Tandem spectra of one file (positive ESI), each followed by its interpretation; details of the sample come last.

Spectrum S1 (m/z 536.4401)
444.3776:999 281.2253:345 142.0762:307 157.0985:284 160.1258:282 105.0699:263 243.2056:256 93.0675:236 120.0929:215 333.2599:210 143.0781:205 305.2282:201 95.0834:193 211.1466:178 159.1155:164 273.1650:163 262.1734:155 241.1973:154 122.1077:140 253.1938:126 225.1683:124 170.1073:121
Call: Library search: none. Formula: undetermined. Fragments with one fitting formula: 105.0699 C8H9+. Retention time: 458 s.

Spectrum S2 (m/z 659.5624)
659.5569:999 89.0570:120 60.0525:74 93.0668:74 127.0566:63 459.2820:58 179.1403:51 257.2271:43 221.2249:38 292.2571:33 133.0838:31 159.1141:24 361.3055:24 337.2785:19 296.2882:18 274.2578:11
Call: The ion is C40H76NaO5+. Another ion of the same compound would help confirm this. Retention time: 436 s.

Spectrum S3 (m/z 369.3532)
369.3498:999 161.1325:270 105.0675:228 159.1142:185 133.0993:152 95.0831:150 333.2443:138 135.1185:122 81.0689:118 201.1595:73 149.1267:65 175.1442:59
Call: Ion formula probably C27H45+. Retention time: 420 s.

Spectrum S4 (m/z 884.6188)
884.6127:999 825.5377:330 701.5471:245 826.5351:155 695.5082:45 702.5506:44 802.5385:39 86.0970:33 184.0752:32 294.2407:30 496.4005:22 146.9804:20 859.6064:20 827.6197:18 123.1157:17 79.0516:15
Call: Ion formula probably C50H88NNaO8P+. Estimated probability 0.63. Retention time: 403 s.
Peak assignments: 86.0970 = C5H12N+ | 123.1157 = C9H15+ | 184.0752 = C12H10NO+ | 825.5377 = C47H79NaO8P+ (C3H9N lost) | 826.5351 = C46H78NNaO8P+ (C4H10 lost) | 884.6127 = precursor

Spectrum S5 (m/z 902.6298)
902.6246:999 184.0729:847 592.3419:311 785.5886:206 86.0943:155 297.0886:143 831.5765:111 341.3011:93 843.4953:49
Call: Probably PC 44:8;O, C52H88NO9P, as [M+H]+. A better scan would help confirm this. Estimated probability 0.73. Retention time: 383 s.
Peak assignments: 184.0729 = C5H15NO4P+ | 297.0886 = C14H18O5P+ | 592.3419 = C32H51NO7P+ | 831.5765 = C48H82NO8P+• | 902.6246 = precursor

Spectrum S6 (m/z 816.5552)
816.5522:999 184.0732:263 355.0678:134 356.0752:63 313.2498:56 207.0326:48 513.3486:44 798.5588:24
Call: Ion formula probably C47H79NO8P+. A better scan would help confirm this. Estimated probability 0.63. Retention time: 342 s.
Peak assignments: 184.0732 = C5H15NO4P+ | 513.3486 = C32H50O3P+ | 816.5522 = precursor

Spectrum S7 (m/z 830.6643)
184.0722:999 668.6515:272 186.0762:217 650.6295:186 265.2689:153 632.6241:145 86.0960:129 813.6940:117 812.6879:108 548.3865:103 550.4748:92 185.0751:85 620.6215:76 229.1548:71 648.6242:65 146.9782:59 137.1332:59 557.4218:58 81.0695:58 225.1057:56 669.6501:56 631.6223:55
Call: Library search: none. Formula: undetermined. Fragments with one fitting formula: 137.1332 C10H17+, 86.0960 C5H12N+, 81.0695 C6H9+. Retention time: 430 s.

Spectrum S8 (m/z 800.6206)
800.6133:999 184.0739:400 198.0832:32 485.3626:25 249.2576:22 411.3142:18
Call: Ion formula probably C45H87NO8P+. Estimated probability 0.82. Retention time: 398 s.
Peak assignments: 184.0739 = C5H15NO4P+ | 249.2576 = C18H33+ | 800.6133 = precursor

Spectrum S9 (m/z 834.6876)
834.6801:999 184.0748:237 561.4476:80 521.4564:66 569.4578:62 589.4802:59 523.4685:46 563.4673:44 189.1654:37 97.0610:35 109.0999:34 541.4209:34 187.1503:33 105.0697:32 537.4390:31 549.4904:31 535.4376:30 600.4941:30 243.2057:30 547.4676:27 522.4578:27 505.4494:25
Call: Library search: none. Formula: undetermined. Fragments with one fitting formula: 105.0697 C8H9+. Retention time: 434 s.

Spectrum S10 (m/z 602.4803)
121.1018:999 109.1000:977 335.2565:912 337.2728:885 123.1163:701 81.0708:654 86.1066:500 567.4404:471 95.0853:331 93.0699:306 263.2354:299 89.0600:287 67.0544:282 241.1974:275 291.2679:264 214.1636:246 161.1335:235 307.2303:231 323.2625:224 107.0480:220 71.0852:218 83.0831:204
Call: Ion formula probably C37H64NO5+. A better scan would help confirm this. Estimated probability 0.76. Retention time: 358 s.
Peak assignments: 67.0544 = C5H7+ | 71.0852 = C5H11+ | 81.0708 = C6H9+ | 93.0699 = C7H9+ | 95.0853 = C7H11+ | 107.0480 = C7H7O+ | 109.1000 = C8H13+ | 121.1018 = C9H13+ | 123.1163 = C9H15+ | 263.2354 = C18H31O+ | 291.2679 = C20H35O+ | 307.2303 = C22H29N+• | 323.2625 = C23H33N+• | 335.2565 = C21H35O3+ | 337.2728 = C21H37O3+ | 567.4404 = C37H59O4+ (H2O + NH3 lost)

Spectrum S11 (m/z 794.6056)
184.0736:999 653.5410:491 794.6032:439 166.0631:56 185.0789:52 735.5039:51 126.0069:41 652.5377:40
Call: Probably PC O-38:5, C46H84NO7P, as [M+H]+. Estimated probability 0.82. Retention time: 389 s.
Peak assignments: 166.0631 = C5H13NO3P+ | 184.0736 = C5H15NO4P+ | 794.6032 = precursor

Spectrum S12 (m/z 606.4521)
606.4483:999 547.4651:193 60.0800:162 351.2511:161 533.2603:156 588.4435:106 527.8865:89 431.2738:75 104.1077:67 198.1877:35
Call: Ion formula probably C32H65NO7P+. Retention time: 317 s.

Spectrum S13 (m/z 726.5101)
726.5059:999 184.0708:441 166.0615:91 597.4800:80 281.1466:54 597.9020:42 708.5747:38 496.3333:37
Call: Ion formula probably C40H73NO8P+. Retention time: 335 s.

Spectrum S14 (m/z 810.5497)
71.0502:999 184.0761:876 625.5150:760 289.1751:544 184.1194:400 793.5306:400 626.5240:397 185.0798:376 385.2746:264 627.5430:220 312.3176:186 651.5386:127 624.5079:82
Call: Ion formula probably C48H77NO7P+. Retention time: 357 s.

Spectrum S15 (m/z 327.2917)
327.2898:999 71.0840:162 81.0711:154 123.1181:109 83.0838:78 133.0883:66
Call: Ion formula probably C20H39O3+. A better scan would help confirm this. Retention time: 421 s.

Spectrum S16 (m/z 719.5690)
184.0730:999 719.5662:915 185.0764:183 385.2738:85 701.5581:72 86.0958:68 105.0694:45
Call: Likely formula C39H79N2O7P ([M+H]+, ion C39H80N2O7P+). Estimated probability 0.89. Retention time: 365 s.
Peak assignments: 86.0958 = C5H12N+ | 105.0694 = C8H9+ | 184.0730 = C5H15NO4P+ | 701.5581 = C39H78N2O6P+ (H2O lost) | 719.5662 = precursor

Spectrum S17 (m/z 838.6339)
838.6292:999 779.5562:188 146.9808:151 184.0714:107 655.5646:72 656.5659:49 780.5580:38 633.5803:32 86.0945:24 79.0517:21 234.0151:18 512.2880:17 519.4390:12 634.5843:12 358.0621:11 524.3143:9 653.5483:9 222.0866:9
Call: A weak lead: PC 38:1, C46H90NO8P, [M+Na]+. A better scan would help confirm this. Estimated probability 0.69. Retention time: 419 s.
Peak assignments: 146.9808 = C2H5NaO4P+ | 222.0866 = C6H18NNaO4P+ | 779.5562 = C43H81NaO8P+ (C3H9N lost) | 838.6292 = precursor

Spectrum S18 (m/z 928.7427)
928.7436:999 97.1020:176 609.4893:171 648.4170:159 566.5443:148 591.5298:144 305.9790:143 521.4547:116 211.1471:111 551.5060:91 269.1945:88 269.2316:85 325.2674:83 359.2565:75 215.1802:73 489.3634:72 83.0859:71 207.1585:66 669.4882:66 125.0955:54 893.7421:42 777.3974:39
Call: Ion formula probably C60H98NO6+. Estimated probability 0.65. Retention time: 453 s.
Peak assignments: 83.0859 = C6H11+ | 97.1020 = C7H13+ | 125.0955 = C8H13O+ | 207.1585 = C10H23O4+ | 211.1471 = C16H19+ | 215.1802 = C16H23+ | 359.2565 = C23H35O3+ | 521.4547 = C33H61O4+ | 566.5443 = C40H70O+• | 609.4893 = C40H65O4+ | 669.4882 = C45H65O4+ | 928.7436 = precursor

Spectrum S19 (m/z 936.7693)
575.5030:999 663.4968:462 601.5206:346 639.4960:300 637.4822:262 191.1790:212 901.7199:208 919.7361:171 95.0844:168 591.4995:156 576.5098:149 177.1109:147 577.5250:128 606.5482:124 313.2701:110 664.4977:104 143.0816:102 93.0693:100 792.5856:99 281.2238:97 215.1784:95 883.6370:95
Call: Ion formula probably C59H102NO7+. Retention time: 443 s.
Peak assignments: 93.0693 = C7H9+ | 95.0844 = C7H11+ | 191.1790 = C14H23+ | 215.1784 = C16H23+ | 575.5030 = C37H67O4+ | 577.5250 = C40H67NO+• | 591.4995 = C37H67O5+ | 601.5206 = C39H69O4+ | 606.5482 = C38H72NO4+ | 637.4822 = C41H65O5+ | 639.4960 = C41H67O5+ | 663.4968 = C43H67O5+ | 919.7361 = C59H99O7+ (NH3 lost)

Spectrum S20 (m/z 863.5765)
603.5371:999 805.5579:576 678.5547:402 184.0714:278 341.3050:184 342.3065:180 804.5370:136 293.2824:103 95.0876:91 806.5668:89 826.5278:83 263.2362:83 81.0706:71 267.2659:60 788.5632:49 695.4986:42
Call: Ion formula probably C45H84O13P+. A better scan would help confirm this. Estimated probability 0.70. Retention time: 356 s.
Peak assignments: 81.0706 = C6H9+ | 263.2362 = C18H31O+ | 293.2824 = C20H37O+ | 341.3050 = C21H41O3+ | 603.5371 = C39H71O4+ | 695.4986 = C40H72O7P+ | 805.5579 = C43H82O11P+ (C2H2O2 lost)

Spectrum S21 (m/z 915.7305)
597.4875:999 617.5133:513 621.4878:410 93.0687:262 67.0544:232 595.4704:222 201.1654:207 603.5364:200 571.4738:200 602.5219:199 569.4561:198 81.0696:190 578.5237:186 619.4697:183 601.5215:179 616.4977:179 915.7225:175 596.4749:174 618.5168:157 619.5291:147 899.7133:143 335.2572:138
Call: Ion formula probably C59H96NO6+. The selected precursor is its M+1 isotope peak. Estimated probability 0.77. Retention time: 449 s.

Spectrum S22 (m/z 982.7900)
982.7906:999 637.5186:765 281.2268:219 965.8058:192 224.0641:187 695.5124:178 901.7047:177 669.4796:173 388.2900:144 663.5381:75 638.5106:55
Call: Ion formula probably C64H104NO6+. Estimated probability 0.82. Retention time: 460 s.
Peak assignments: 281.2268 = C21H29+ | 637.5186 = C42H69O4+ | 638.5106 = C41H68NO4+ | 695.5124 = C43H69NO6+• | 901.7047 = C62H93O4+ (C2H11NO2 lost) | 982.7906 = precursor

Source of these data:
MS platform: 6560 Q-TOF LC/MS
Study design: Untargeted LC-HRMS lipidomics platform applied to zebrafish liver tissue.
Run details: run type: pooled QC
Dataset: Lipidomics of zebrafish liver tissues
Keywords: lipidomics
